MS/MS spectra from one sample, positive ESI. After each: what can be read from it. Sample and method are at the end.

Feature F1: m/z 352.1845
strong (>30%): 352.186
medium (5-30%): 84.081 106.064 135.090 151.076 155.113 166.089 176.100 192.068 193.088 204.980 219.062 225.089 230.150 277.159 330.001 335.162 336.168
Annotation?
Low-mass fragments fit 151.076 C9H11O2+, 106.064 C7H8N+, 84.081 C5H10N+. Often a marker: 84.081 (lysine or pipecolate immonium); isomers are possible. Observed at 140 s.

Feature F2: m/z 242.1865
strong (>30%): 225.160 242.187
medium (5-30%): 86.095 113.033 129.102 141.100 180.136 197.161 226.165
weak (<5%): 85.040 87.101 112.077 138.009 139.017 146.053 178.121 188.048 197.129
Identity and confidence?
Mass differences fit NH3 to 225.160. Low-mass fragments fit 86.095 C5H12N+, 85.040 C3H5N2O+. Observed at 141 s.

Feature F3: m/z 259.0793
strong (>30%): 189.026 [C5H9N4S2+ from *SCc1csc(N=C(N)N)n1]
medium (5-30%): 88.041 102.087 155.039 [C5H7N4S+ from *Cc1csc(N=C(N)N)n1] 190.025 205.071 241.117
weak (<5%): 113.017 [C4H5N2S+ loss of C4H10N4S] 147.119 156.042 157.063 166.940 207.052 235.054 242.022 251.041
What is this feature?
[M+H]+ of C8H14N6S2, probably N=C(N)CCSCc1csc(N=C(N)N)n1. (p = 0.72). Observed at 142 s.
Ranked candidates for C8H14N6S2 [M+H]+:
  N=C(N)CCSCc1csc(N=C(N)N)n1 (72%)
  something else (28%)

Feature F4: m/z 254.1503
strong (>30%): 195.114 [C10H15N2O2+ loss of C2H5NO] 254.149 [precursor]
medium (5-30%): 98.058 105.109 143.994 167.120 194.133 196.120 [C10H16N2O2+•] 212.142
weak (<5%): 84.081 87.045 112.076 [C6H10NO+ loss of C6H10N2O2] 122.096 133.086 140.091 212.116 239.145 243.056
What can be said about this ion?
Ion C12H20N3O3+, likely [M+H]+ of C12H19N3O3; structure open. This scan alone may not settle the call. (p = 0.85). Observed at 143 s.

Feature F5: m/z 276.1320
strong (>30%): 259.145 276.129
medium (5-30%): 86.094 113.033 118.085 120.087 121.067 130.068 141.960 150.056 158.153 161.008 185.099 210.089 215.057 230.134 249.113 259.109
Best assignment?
Ion formula C12H19N3NaO3+; adduct and structure open. This ion alone may not settle the call. Observed at 143 s.

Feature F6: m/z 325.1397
strong (>30%): 159.075 325.138 [precursor]
medium (5-30%): 132.043 [C8H6NO+ loss of C7H15NO5] 150.055 [C8H8NO2+ loss of C7H13NO4] 163.074 [C10H11O2+ loss of C5H10N2O4] 178.053 178.086 [C10H12NO2+ loss of C5H9NO4] 180.099 181.100 [C14H13+ loss of CH8N2O6] 204.103 206.082 [C11H12NO3+ loss of C4H9NO3] 222.111 [C12H16NO3+ loss of C3H5NO3] 224.093 [C14H12N2O+•] 225.094 281.112 [C13H17N2O5+ loss of C2H4O]
weak (<5%): 160.065 186.063 [C7H10N2O4+•] 196.130
Which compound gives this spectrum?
Ion formula probably C15H21N2O6+. This scan alone may not settle the call. (p = 0.73). Observed at 144 s.
Ranked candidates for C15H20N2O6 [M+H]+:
  Quinoxalinedione + 2Methyl +, Cc1cc2[nH]c(=O)c(=O)n(CC(O)C(O)C(O)CO)c2cc1C (23%)
  Cc1cc2[nH]c(=O)c(=O)n(C(O)C(O)C(O)CCO)c2cc1C (in silico) (6%)
  something else (71%)

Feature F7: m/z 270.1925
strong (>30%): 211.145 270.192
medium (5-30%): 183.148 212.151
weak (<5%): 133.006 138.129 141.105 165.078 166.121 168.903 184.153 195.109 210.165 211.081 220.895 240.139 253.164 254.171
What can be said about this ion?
Ion formula C12H24N5O2+; adduct and structure open. This scan alone may not settle the call. Observed at 144 s.

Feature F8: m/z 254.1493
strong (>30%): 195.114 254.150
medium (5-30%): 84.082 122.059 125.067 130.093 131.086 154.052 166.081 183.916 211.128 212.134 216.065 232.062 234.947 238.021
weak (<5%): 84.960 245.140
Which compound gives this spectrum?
Ion formula probably C12H20N3O3+. This scan alone may not settle the call. Observed at 145 s.

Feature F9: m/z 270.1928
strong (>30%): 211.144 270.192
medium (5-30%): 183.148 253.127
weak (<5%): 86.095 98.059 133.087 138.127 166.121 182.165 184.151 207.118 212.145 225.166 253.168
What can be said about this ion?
No confident match or formula. Observed at 146 s.

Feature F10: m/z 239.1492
strong (>30%): 89.060 [C4H9O2+ loss of C6H14O4] 133.086 [C6H13O3+ loss of C4H10O3] 239.149 [precursor]
medium (5-30%): 86.095 90.064 151.082 195.121
weak (<5%): 74.977 87.043 96.082 111.053 132.107 134.095 136.932 163.103 177.109 197.139
Annotation?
Tentatively pentaethylene glycol, OCCOCCOCCOCCOCCO or a related isomer (C10H22O6, [M+H]+). Likely class: Organooxygen compounds. (p = 0.57). Observed at 146 s.
Ranked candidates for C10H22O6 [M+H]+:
  pentaethylene glycol, OCCOCCOCCOCCOCCO (43%)
  something else (57%)

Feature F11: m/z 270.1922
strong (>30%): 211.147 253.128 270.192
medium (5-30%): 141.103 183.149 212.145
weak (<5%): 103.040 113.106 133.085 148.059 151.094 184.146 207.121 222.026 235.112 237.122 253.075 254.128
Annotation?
Ion formula probably C12H24N5O2+. This scan alone may not settle the call. Observed at 147 s.

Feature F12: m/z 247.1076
strong (>30%): 156.081 [C11H10N+ loss of C2H5NO3] 247.106 [precursor]
medium (5-30%): 124.089 128.062 130.066 131.072 132.084 157.080 160.075 [C10H10NO+ loss of C3H5NO2] 166.067 170.063 174.088 175.098 184.074 188.070 [C11H10NO2+ loss of C2H5NO] 212.065 230.079 231.085
What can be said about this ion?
Ion formula C13H15N2O3+; adduct and structure open. This scan alone may not settle the call. (p = 0.90). Observed at 152 s.

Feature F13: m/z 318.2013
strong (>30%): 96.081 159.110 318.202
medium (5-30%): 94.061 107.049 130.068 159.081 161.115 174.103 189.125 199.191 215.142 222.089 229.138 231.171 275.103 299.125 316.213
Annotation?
Ion formula probably C14H28N3O5+. This scan alone may not settle the call. Observed at 153 s.

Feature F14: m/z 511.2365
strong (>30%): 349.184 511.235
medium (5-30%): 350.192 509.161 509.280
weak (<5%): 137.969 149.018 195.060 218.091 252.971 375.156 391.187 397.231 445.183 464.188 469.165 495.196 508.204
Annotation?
Ion formula probably C20H40NaO13+. This ion alone may not settle the call. Observed at 156 s.

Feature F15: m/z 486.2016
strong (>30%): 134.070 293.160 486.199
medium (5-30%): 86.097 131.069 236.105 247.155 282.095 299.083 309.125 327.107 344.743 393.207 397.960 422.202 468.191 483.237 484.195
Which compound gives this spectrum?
Mass differences fit H2O to 468.191. Low-mass fragments fit 134.070 C7H8N3+, 86.097 C5H12N+. Often a marker: 86.097 (leucine or isoleucine immonium); isomers are possible. Observed at 157 s.

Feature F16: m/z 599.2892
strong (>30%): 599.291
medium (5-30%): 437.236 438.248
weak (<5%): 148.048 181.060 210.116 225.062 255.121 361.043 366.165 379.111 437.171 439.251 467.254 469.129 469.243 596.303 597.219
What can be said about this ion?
Ion formula C24H48NaO15+; adduct and structure open. This ion alone may not settle the call. Observed at 164 s.

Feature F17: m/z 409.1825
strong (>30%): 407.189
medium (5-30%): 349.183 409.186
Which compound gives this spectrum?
Ion formula probably C16H34KO9+. This ion alone may not settle the call. Some main peaks are unassigned, so the spectrum may be mixed. Observed at 167 s.

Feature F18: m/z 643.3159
strong (>30%): 643.315 [precursor]
medium (5-30%): 481.261 [C20H42NaO11+ loss of C6H10O5] 482.269
weak (<5%): 133.087 [C6H13O3+] 483.270 640.367
Which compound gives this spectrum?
Ion C26H52NaO16+, likely [M+Na]+ of C26H52O16; structure open. This scan alone may not settle the call. (p = 0.73). Observed at 170 s.
Ranked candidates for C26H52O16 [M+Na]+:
  OCCOCCOCCOCCOCCOCCOCCOCCOCCOCCOC1OC(CO)C(O)C(O)C1O (in silico) (11%)
  OCCOCCOCCOCCOCCOCCOCCOCCOCCOCCOCC1OC(O)C(O)C(O)C1O (3%)
  something else (86%)

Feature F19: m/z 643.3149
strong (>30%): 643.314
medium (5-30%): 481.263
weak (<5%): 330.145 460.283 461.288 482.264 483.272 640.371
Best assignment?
Ion C26H52NaO16+, likely [M+Na]+ of C26H52O16; structure open. This scan alone may not settle the call. (p = 0.73). Observed at 170 s.
Ranked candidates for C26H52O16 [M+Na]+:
  OCCOCCOCCOCCOCCOCCOCCOCCOCCOCCOC1OC(CO)C(O)C(O)C1O (in silico) (11%)
  OCCOCCOCCOCCOCCOCCOCCOCCOCCOCCOCC1OC(O)C(O)C(O)C1O (3%)
  something else (86%)

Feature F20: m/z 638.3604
strong (>30%): 89.059 [C4H9O2+] 133.086 [C6H13O3+] 459.278 [C20H43O11+ loss of C6H13NO5] 481.264 638.359 [precursor]
medium (5-30%): 175.088 177.111 227.103 249.117 330.145 [C19H22O5+•] 415.261 460.281 461.286
weak (<5%): 178.109 371.243 372.228 602.029 621.343
What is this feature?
Ion C26H56NO16+, likely [M+NH4]+ of C26H52O16; structure open. This ion alone may not settle the call. (p = 0.73). Observed at 171 s.

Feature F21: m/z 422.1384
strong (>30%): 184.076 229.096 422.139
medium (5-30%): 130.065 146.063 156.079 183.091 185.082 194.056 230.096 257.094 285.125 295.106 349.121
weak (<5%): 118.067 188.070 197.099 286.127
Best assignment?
Candidate ion formulas, none certain: C19H24N3O6S+ (score 0.85, explains 96%). If right, neutral C19H23N3O6S, [M+H]+. Under C19H24N3O6S+: fragments: 349.121 C17H21N2O4S+, 295.106 C17H15N2O3+, 257.094 C11H17N2O3S+, 229.096 C13H13N2O2+, 197.099 C11H17OS+, 194.056 C8H8N3O3+, 188.070 C11H10NO2+, 183.091 C12H11N2+, 146.063 C6H12NOS+, 130.065 C9H8N+, 118.067 C5H12NS+. Observed at 174 s.

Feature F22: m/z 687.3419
strong (>30%): 687.340 [precursor]
medium (5-30%): 525.289
weak (<5%): 133.086 [C6H13O3+] 504.309 505.311 526.292 527.294 684.395
Annotation?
Ion C28H56NaO17+, likely [M+Na]+ of C28H56O17; structure open. (p = 0.76). Observed at 175 s.
Ranked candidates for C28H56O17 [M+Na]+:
  OCCOCCOCCOCCOCCOCCOCCOCCOCCOCCOCCOC1OC(CO)C(O)C(O)C1O (in silico) (18%)
  something else (82%)

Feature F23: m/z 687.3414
strong (>30%): 687.341 [precursor]
medium (5-30%): 525.289
weak (<5%): 503.304 [C22H47O12+ loss of C6H9NaO5] 505.314 526.290 527.290 684.343 684.393
Which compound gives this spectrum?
Ion C28H56NaO17+, likely [M+Na]+ of C28H56O17; structure open. (p = 0.76). Observed at 176 s.
Ranked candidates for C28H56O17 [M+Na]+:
  OCCOCCOCCOCCOCCOCCOCCOCCOCCOCCOCCOC1OC(CO)C(O)C(O)C1O (in silico) (18%)
  something else (82%)

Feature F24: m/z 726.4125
strong (>30%): 133.086 [C6H13O3+] 547.330 [C24H51O13+ loss of C6H13NO5] 569.312 726.413 [precursor]
medium (5-30%): 87.045 [C4H7O2+] 89.059 [C4H9O2+] 177.112 548.333
weak (<5%): 131.072 134.088 175.099 183.124 219.122 [C10H19O5+] 267.910 283.167 [C19H23O2+] 503.293 570.320 719.493
Which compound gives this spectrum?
Ion C30H64NO18+, likely [M+NH4]+ of C30H60O18; structure open. (p = 0.86). Observed at 180 s.
Ranked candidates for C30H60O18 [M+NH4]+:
  OCCOCCOCCOCCOCCOCCOCCOCCOCCOCCOCCOCCOC1OC(CO)C(O)C(O)C1O (in silico) (22%)
  something else (78%)

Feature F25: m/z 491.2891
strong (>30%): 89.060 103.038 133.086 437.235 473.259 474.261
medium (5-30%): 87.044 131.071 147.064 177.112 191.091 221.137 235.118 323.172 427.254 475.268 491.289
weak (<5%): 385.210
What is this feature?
Ion formula probably C28H44O5P+. This spectrum alone may not be enough to confirm it. Observed at 181 s.

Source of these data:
Source: Homo sapiens
Instrument: maXis
Study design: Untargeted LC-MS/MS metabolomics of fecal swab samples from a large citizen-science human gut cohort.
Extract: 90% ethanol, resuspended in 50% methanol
Clinical group: unhealthy (not otherwise specified)
Material: feces
Dataset: AmericanGut3K dataset
